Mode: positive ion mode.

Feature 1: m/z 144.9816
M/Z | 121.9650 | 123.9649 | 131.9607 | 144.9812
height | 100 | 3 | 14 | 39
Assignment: Likely inorganic or metal-containing ion. RT 10.0 min.

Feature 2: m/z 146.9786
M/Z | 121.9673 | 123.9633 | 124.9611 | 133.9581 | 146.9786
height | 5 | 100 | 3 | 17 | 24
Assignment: Likely inorganic or metal-containing ion. RT 10.0 min.

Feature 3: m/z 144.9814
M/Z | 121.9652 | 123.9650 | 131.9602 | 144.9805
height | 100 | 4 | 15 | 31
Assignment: Likely inorganic or metal-containing ion. RT 9.9 min.

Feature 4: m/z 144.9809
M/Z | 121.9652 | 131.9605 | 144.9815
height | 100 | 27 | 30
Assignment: Likely inorganic or metal-containing ion. RT 10.0 min.

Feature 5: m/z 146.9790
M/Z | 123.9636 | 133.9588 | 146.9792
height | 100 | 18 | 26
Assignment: Likely inorganic or metal-containing ion. RT 10.2 min.

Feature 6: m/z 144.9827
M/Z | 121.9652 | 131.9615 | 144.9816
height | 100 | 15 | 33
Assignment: Likely inorganic or metal-containing ion. RT 10.0 min.

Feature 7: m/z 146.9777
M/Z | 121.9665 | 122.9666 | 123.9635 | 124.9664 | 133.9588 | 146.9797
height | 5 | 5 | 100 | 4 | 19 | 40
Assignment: Likely inorganic or metal-containing ion. RT 10.2 min.

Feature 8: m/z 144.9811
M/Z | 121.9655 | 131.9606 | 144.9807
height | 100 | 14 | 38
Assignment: Likely inorganic or metal-containing ion. RT 10.0 min.

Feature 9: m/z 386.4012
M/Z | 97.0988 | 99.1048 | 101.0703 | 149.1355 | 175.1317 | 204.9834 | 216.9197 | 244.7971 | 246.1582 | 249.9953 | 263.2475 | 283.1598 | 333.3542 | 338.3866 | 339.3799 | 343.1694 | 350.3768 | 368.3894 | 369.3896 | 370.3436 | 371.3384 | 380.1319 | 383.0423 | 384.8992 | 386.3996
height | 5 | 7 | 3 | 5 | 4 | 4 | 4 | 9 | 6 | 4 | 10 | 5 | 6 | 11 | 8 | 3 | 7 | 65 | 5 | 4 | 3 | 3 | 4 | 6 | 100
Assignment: Neutral losses: H2O to 368.3894. Small ions: 101.0703 C4H9N2O+. No formula scored well. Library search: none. RT 9.9 min.

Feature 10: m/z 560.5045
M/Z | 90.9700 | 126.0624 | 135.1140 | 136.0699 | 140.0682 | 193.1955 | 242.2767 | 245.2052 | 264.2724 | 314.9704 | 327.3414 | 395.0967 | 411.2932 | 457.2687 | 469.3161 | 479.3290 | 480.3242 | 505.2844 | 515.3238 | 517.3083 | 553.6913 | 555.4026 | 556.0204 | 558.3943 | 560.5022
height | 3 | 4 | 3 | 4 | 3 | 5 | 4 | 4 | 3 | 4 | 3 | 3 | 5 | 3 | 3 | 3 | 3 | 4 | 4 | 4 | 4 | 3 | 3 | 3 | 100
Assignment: Tentative composition C36H66NO3+. This scan alone may not settle the call. RT 10.0 min.

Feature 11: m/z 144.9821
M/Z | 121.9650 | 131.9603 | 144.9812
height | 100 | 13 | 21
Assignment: Likely inorganic or metal-containing ion. RT 10.0 min.

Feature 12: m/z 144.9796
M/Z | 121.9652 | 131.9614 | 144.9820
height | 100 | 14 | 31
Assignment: Likely inorganic or metal-containing ion. RT 10.0 min.

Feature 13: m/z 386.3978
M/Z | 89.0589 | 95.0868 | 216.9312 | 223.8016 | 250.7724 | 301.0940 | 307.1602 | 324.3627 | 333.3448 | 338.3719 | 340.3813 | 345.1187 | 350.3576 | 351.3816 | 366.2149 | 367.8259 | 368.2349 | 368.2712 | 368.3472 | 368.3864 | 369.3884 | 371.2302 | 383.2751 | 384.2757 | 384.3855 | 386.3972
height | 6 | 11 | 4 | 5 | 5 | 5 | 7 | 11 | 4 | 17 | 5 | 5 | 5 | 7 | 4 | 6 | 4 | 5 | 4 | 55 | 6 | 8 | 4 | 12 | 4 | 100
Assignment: Tentative composition C24H52NO2+. RT 10.1 min.

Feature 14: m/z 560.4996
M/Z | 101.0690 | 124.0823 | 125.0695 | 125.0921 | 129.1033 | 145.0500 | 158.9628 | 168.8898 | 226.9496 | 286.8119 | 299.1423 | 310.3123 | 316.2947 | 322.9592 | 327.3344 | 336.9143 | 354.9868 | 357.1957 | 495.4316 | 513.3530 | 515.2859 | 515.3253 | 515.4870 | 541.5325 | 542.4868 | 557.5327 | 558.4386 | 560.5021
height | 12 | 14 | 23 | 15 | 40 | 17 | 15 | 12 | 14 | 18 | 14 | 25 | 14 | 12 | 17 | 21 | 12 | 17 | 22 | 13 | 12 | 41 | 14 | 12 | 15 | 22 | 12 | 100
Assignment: Neutral losses: H2O to 542.4868. Small ions: 145.0500 C7H5N4+. No formula scored well. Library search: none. RT 9.9 min.

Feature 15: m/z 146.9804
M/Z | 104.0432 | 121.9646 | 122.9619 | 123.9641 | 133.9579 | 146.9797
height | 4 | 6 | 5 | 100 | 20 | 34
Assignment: Likely inorganic or metal-containing ion. RT 10.1 min.

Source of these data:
Organism: Homo sapiens
Instrument: maXis
Study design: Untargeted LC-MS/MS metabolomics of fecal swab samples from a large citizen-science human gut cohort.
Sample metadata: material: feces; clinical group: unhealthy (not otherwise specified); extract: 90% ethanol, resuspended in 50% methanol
Study: AmericanGut3K dataset
